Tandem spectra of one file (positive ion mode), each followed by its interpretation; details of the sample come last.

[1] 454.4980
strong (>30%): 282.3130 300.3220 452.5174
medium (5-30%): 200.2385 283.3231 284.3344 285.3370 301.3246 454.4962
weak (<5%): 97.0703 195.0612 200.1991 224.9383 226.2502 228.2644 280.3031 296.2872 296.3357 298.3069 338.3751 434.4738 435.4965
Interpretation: Ion formula probably C30H64NO+. This scan alone may not settle the call. Some main peaks are unassigned, so the spectrum may be mixed. Retention 638 s.

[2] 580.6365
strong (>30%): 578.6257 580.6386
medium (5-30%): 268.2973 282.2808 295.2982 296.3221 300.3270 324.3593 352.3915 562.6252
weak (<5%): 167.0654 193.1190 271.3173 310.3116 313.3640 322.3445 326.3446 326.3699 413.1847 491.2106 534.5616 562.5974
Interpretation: Ion formula probably C39H82NO+. Retention 636 s.

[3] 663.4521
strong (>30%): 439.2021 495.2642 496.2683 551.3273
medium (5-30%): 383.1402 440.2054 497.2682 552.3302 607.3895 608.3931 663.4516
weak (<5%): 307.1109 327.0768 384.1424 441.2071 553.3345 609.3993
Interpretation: Ion formula probably C42H64O4P+. Another ion of the same compound would help confirm this. Retention 615 s.

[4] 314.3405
strong (>30%): 282.3151 [C19H40N+ loss of CH4O]
medium (5-30%): 128.1452 212.2393 [C14H30N+] 226.2498 228.2348 [C14H30NO+ loss of C6H14] 240.1371 240.2679 254.2921 268.2465 268.3001 [C18H38N+ loss of C2H6O] 282.2719 283.3248 296.2964 312.3252 314.3416 [precursor]
weak (<5%): 142.1585 171.1939 175.1141 244.2582 246.2726 259.1312 297.2979
Interpretation: Ion formula probably C20H44NO+. This scan alone may not settle the call. Retention 588 s.

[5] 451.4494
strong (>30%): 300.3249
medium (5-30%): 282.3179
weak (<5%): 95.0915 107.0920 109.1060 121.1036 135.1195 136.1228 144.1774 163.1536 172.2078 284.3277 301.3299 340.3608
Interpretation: Ion formula probably C30H59O2+. This scan alone may not settle the call. Some main peaks are unassigned, so the spectrum may be mixed. Retention 577 s.

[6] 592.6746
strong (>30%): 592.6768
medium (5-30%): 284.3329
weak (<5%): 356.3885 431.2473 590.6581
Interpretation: Composition C41H86N+; not identified further. Retention 613 s.

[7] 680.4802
strong (>30%): 495.2638 551.3276 [C34H48O4P+] 552.3292 607.3907 [C38H56O4P+ loss of C4H11N]
medium (5-30%): 439.2014 440.2042 496.2672 553.3297 608.3934 609.4023 663.4540 [C42H64O4P+ loss of NH3] 664.4520 [C41H63NO4P+ loss of CH4]
weak (<5%): 327.0831 383.1375 441.2093 495.1775 496.2041 497.2716 498.2781 554.3370 665.4579 677.4426
Interpretation: Ion formula probably C42H67NO4P+. Likely class: Organic phosphoric acids and derivatives. Retention 616 s.

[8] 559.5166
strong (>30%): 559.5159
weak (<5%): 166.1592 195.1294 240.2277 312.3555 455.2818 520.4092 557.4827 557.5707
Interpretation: Composition C34H68N2NaO2+; not identified further. Another ion of the same compound would help confirm this. Retention 623 s.

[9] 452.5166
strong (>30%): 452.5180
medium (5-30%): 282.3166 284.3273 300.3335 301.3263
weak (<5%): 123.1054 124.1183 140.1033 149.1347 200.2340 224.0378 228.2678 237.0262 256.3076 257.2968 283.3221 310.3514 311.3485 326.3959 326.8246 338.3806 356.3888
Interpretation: Ion formula probably C31H66N+. This scan alone may not settle the call. Retention 626 s.

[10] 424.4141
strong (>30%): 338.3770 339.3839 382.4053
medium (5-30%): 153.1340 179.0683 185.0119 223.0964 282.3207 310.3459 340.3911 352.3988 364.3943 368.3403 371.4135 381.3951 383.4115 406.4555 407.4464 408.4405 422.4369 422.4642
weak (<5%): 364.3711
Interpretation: Ion formula probably C27H54NO2+. This scan alone may not settle the call. Retention 626 s.

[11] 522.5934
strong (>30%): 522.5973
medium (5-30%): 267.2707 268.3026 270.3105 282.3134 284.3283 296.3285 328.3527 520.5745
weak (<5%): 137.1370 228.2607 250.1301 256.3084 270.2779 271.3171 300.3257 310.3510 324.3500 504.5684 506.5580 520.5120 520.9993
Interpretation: Composition C36H76N+; not identified further. This scan alone may not settle the call. Retention 609 s.

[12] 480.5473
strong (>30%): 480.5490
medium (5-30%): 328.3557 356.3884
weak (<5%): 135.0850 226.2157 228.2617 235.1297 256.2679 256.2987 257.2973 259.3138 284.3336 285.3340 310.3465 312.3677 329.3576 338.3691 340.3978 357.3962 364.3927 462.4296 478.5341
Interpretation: Ion formula probably C33H70N+. This scan alone may not settle the call. Retention 586 s.

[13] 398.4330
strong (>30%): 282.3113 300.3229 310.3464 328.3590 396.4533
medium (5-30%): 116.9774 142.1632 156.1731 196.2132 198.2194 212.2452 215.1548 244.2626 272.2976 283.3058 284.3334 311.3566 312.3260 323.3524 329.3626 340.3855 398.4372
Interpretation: Ion formula probably C26H56NO+. This scan alone may not settle the call. Retention 600 s.

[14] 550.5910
strong (>30%): 296.3325 [C20H42N+] 550.5958 [precursor]
medium (5-30%): 267.2702 [C18H35O+] 284.3316 [C19H42N+] 297.3351 300.3288 [C19H42NO+] 534.6066 548.6168
weak (<5%): 123.1185 [C9H15+] 249.2051 268.2846 282.2965 282.3191 294.3129 298.3476 [C20H44N+] 301.2976 314.3116 322.3363 324.3647 [C22H46N+] 338.3756 353.3965 356.3856
Interpretation: Ion formula probably C37H76NO+. This scan alone may not settle the call. Retention 602 s.

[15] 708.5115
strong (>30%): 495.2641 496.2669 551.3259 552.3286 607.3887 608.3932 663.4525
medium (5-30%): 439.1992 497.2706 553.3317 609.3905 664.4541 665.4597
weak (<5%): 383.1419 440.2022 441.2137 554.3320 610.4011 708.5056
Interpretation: Candidate ion formulas, none certain: C37H75NO9P+ (74% of fragment height). Retention 611 s.

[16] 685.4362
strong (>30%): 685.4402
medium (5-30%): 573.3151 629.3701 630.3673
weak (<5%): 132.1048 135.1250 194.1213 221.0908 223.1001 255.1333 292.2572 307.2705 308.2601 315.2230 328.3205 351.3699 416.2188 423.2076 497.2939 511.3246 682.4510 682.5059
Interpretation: Composition C42H63NaO4P+; not identified further. Another ion of the same compound would help confirm this. Retention 594 s.

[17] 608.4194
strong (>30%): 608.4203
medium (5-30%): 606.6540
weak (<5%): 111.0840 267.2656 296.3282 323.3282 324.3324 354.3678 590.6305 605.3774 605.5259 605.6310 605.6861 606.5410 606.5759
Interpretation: Ion formula probably C36H60NNaO3P+. Another ion of the same compound would help confirm this. Retention 580 s.

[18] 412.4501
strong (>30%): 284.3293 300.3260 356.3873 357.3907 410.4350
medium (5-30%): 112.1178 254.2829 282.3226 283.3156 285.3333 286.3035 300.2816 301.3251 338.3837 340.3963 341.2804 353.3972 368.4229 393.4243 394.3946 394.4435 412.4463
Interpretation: Ion formula probably C27H58NO+. This scan alone may not settle the call. Retention 644 s.

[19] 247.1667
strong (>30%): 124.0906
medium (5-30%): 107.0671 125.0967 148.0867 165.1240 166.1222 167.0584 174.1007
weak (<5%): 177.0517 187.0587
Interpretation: Composition C12H19N6+; not identified further. This scan alone may not settle the call. Some main peaks are unassigned, so the spectrum may be mixed. Retention 587 s.

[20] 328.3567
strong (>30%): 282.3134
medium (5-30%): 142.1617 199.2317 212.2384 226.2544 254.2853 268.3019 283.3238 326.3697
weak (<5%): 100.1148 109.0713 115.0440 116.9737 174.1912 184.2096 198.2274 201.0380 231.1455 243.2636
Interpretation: Composition C21H46NO+; not identified further. This scan alone may not settle the call. Retention 605 s.

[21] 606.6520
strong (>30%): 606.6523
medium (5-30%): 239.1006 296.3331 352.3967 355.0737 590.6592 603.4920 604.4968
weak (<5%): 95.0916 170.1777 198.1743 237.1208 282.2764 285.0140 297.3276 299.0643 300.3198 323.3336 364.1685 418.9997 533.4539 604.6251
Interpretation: Likely siloxane background ion. This scan alone may not settle the call. Retention 603 s.

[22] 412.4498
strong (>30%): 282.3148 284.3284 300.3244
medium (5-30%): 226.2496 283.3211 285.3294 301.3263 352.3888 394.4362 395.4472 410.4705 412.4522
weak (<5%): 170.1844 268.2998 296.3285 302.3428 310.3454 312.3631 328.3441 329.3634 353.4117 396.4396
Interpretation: Composition C27H58NO+; not identified further. This scan alone may not settle the call. Retention 611 s.

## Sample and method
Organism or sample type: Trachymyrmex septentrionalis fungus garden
MS platform: maXis
Study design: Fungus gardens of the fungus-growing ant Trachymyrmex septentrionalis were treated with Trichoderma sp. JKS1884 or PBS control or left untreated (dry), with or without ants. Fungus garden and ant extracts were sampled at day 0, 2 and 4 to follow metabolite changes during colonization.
This injection: time: day 4; material: fungus garden; treatment: PBS control; extract: dichloromethane:methanol 2:1
Study: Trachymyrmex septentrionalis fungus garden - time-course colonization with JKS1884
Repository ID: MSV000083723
